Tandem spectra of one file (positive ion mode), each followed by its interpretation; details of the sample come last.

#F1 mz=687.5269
strong (>30%): 130.049 [C5H8NO3+] 129.065 [C5H9N2O2+] 147.076 [C5H11N2O3+] 261.220 [C18H29O+]
medium (5-30%): 84.044 [C4H6NO+] 101.070 [C4H9N2O+] 407.288 [C23H39N2O4+] 83.060 [C4H7N2+] 243.209 [C18H27+] 102.055 [C4H8NO2+] 390.262 [C23H36NO4+] 135.116 [C10H15+] 121.101 [C9H13+] 95.085 [C7H11+] 327.230 [C22H31O2+]
weak (<5%): 344.256 [C22H34NO2+] 149.132 [C11H17+] 145.100
[M+H]+ of C41H70N2O6; a weak lead is CCCCCC=CCC=CCCCCCCCC(=O)OC(C)CCCC=CCC=CCCCCCCCC(=O)NC(CCC(N)=O)C(=O)O or something close to it. Confidence 0.52. RT = 542 s Energy setting: 27.
Ranked candidates for C41H70N2O6 [M+H]+: CCCCCC=CCC=CCCCCCCCC(=O)OC(C)CCCC=CCC=CCCCCCCCC(=O)NC(CCC(N)=O)C(=O)O: 0.29; CCCCCC=CCC=CCCCCCCCC(=O)OC(C=CCC=CCCCCC)CCCCCCC(=O)NC(CCC(N)=O)C(=O)O (in silico): 0.04; something else: 0.67

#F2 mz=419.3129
strong (>30%): 149.022 [C8H5O3+]
medium (5-30%): 85.101 [C6H13+]
[M+H]+ of C26H42O4; a weak lead is Diisononyl phthalate, CC(C)CCCCCCOC(=O)c1ccccc1C(=O)OCCCCCCC(C)C or something close to it. Confidence 0.52. RT = 541 s Energy setting: 27.
Ranked candidates for C26H42O4 [M+H]+: Diisononyl phthalate, CC(C)CCCCCCOC(=O)c1ccccc1C(=O)OCCCCCCC(C)C: 0.52; Bis(3,5,5-trimethylhexyl) phthalate, CC(CCOC(=O)c1ccccc1C(=O)OCCC(C)CC(C)(C)C)CC(C)(C)C: 0.06; Dinonyl phthalate, CCCCCCCCCOC(=O)c1ccccc1C(=O)OCCCCCCCCC: 0.05; something else: 0.37

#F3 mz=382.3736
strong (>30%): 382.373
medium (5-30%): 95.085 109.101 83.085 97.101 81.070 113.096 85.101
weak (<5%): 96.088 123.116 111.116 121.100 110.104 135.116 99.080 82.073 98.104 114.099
C25H49O2+; most likely C25H48O2 as [M+H]+. No structure assigned. The selected precursor is its M+1 isotope peak. Confidence 0.78. RT = 542 s Energy setting: 27.

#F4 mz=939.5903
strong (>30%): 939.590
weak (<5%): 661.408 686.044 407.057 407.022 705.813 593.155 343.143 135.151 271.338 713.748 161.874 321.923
Best ion formula, uncertain: C56H84NaO10+. This ion alone may not settle the call. RT = 540 s Energy setting: 27.

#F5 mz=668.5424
strong (>30%): 337.271 [C21H37O3+] 339.287 [C21H39O3+] 353.266 [C21H37O4+] 615.494 [C39H67O5+] 227.126 [C12H19O4+] 279.230 [C18H31O2+] 95.085 [C7H11+] 351.251 [C21H35O4+] 109.101 [C8H13+] 81.070 [C6H9+] 277.214 [C18H29O2+]
medium (5-30%): 135.116 [C10H15+] 261.220 [C18H29O+] 121.101 [C9H13+] 149.132 [C11H17+] 161.132 [C12H17+] 355.282 [C21H39O4+] 229.142 [C12H21O4+]
Best ion formula, uncertain: C39H74NO7+. RT = 541 s Energy setting: 27.

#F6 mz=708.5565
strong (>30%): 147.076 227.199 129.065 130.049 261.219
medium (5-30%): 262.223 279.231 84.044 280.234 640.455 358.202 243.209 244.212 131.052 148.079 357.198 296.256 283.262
By mass alone: 130.049 C5H8NO3+, 84.044 C4H6NO+. RT = 541 s Energy setting: 27.

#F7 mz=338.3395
strong (>30%): 338.340 [precursor] 97.101 [C7H13+] 83.085 [C6H11+] 95.085 [C7H11+] 135.116 [C10H15+] 111.116 [C8H15+] 121.101 [C9H13+] 109.101 [C8H13+] 303.302 [C22H39+] 149.132 [C11H17+]
medium (5-30%): 81.069 [C6H9+] 114.091 [C6H12NO+] 321.313 [C22H41O+] 163.147 [C12H19+] 100.075 [C5H10NO+] 111.080 [C7H11O+] 123.116 [C9H15+] 107.085 [C8H11+]
C22H44NO+; most likely C22H43NO as [M+H]+. No structure assigned. Confidence 0.98. RT = 542 s Energy setting: 27.

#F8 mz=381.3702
strong (>30%): 381.370 [precursor]
medium (5-30%): 95.085 [C7H11+] 109.101 [C8H13+] 97.101 [C7H13+] 83.085 [C6H11+] 113.096 [C7H13O+] 81.070 [C6H9+] 123.116 [C9H15+] 85.101 [C6H13+]
weak (<5%): 121.101 [C9H13+] 99.080 [C6H11O+] 127.111 [C8H15O+] 135.116 [C10H15+] 111.116 [C8H15+] 137.132 [C10H17+] 149.132 [C11H17+] 345.350 [C25H45+] 151.147 [C11H19+]
C25H49O2+; most likely C25H48O2 as [M+H]+. No structure assigned. Confidence 0.86. RT = 542 s Energy setting: 27.

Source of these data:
Organism: Helicoverpa armigera
Instrument: Thermo Fusion Tribrid Orbitrap
Time: mid response (12-24 h)
Method: positive mode
Treatment: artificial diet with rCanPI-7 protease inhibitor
Medium: artificial diet
Material: whole larvae
This injection: chromatography: Reversed phase; ACQUITY UPLC HSS T3 (100 x 2.1mm,1.8um)
Study: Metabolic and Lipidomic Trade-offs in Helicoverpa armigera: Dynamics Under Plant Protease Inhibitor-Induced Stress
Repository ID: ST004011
